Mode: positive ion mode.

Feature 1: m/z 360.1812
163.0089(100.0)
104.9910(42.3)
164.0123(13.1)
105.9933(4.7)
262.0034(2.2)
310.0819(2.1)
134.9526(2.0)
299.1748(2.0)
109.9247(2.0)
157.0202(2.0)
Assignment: Ion formula probably C20H26NO5+. A better scan would help confirm this. Much of the strong signal is not assigned to this ion. RT 9.6 min.

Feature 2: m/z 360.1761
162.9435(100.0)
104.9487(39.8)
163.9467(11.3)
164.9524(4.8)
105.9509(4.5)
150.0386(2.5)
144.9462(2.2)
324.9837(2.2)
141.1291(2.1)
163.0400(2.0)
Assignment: Ion formula probably C20H26NO5+. A better scan would help confirm this. Much of the strong signal is not assigned to this ion. RT 9.5 min.

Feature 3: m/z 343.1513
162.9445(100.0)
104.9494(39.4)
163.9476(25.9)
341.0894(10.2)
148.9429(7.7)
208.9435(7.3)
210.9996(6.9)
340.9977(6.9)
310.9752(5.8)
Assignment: Ion formula C20H23O5+; adduct and structure open. A better scan would help confirm this. Much of the strong signal is not assigned to this ion. RT 9.5 min.

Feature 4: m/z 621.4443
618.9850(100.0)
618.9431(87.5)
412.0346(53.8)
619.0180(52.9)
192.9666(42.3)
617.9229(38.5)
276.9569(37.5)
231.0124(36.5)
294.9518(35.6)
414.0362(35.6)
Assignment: Ion formula probably C38H62NaO5+. This ion alone may not settle the call. RT 9.4 min.

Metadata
Sample origin: Homo sapiens
Acquired on: maXis
Preparation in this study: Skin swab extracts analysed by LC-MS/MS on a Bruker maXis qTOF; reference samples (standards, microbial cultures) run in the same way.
This injection: material: skin swab
Project: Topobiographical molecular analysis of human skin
